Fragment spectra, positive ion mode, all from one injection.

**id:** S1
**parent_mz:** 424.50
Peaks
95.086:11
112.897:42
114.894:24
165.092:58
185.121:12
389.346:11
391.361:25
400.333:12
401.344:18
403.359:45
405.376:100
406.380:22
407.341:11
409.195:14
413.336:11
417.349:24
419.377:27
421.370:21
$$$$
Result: Reads as siloxane background ion. A better scan would help confirm this. Retention time: 27.0 min.

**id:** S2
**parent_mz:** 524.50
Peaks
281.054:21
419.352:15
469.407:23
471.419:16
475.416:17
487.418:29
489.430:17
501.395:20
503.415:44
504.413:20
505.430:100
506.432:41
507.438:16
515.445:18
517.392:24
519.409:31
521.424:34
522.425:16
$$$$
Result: Reads as siloxane background ion. A better scan would help confirm this. Retention time: 27.0 min.

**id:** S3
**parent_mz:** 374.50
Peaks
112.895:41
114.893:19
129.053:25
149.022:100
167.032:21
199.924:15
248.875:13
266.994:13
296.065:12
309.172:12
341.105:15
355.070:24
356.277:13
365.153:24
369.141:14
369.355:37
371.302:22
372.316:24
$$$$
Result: Reads as siloxane background ion. A better scan would help confirm this. Retention time: 27.0 min.

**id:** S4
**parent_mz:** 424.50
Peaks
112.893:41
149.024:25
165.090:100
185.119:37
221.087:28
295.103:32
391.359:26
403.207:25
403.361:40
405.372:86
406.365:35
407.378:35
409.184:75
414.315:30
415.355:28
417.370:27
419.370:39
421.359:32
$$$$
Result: Reads as siloxane background ion. A better scan would help confirm this. Retention time: 27.0 min.

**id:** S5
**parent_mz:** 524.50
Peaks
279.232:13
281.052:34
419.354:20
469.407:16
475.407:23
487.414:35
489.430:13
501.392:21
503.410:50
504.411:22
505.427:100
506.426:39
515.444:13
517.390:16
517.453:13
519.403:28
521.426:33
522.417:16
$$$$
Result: Reads as siloxane background ion. A better scan would help confirm this. Retention time: 27.0 min.

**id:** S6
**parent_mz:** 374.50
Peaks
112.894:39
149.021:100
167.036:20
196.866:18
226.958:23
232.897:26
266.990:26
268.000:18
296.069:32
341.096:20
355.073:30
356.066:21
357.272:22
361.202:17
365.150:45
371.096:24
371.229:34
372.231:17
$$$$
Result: Reads as siloxane background ion. A better scan would help confirm this. Retention time: 27.0 min.

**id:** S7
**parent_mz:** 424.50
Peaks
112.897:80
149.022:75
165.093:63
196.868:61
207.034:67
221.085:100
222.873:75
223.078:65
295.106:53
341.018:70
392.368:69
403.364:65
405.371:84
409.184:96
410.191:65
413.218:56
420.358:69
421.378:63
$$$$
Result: Reads as siloxane background ion. A better scan would help confirm this. Retention time: 27.0 min.

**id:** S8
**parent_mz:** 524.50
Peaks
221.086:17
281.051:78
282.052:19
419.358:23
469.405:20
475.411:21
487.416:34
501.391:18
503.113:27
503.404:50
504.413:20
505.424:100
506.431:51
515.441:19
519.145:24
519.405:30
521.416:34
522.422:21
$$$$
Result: Reads as siloxane background ion. A better scan would help confirm this. Retention time: 27.0 min.

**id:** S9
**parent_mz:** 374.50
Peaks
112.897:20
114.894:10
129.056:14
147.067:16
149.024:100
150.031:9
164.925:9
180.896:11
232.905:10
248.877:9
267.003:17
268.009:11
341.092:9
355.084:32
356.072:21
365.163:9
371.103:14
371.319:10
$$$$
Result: Reads as siloxane background ion. A better scan would help confirm this. Retention time: 27.0 min.

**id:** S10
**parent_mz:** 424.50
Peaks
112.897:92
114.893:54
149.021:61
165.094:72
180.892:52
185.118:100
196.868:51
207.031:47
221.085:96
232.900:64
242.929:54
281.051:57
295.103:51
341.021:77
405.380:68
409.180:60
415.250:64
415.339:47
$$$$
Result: Reads as siloxane background ion. A better scan would help confirm this. Retention time: 27.0 min.

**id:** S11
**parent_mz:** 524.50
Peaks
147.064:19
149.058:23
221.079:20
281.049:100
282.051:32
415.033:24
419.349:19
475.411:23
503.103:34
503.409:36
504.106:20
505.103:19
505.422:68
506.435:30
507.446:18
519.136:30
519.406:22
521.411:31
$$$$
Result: Reads as siloxane background ion. A better scan would help confirm this. Retention time: 27.0 min.

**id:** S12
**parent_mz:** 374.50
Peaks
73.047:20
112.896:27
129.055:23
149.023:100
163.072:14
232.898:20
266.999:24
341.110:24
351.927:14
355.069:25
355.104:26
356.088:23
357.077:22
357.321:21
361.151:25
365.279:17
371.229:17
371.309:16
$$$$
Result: Reads as siloxane background ion. A better scan would help confirm this. Retention time: 27.0 min.

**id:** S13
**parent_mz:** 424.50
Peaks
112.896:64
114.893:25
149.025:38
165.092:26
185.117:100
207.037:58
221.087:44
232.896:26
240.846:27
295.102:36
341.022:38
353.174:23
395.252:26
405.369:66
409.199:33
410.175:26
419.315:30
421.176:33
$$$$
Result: Reads as siloxane background ion. A better scan would help confirm this. Retention time: 27.0 min.

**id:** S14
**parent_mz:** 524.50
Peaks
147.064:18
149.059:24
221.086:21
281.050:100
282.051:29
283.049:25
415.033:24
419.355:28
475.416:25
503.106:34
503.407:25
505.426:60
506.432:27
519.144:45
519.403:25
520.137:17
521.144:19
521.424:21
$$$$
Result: Reads as siloxane background ion. A better scan would help confirm this. Retention time: 27.0 min.

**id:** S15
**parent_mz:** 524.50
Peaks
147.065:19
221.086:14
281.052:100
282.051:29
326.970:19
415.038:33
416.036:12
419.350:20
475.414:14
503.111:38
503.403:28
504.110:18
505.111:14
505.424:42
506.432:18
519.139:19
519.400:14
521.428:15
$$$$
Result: Reads as siloxane background ion. A better scan would help confirm this. Retention time: 27.1 min.

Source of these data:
Species: Homo sapiens
MS platform: TripleTOF 5600+
Method: SWATH positive mode
Clinical group: NASH without carcinoma
Material: serum
Project: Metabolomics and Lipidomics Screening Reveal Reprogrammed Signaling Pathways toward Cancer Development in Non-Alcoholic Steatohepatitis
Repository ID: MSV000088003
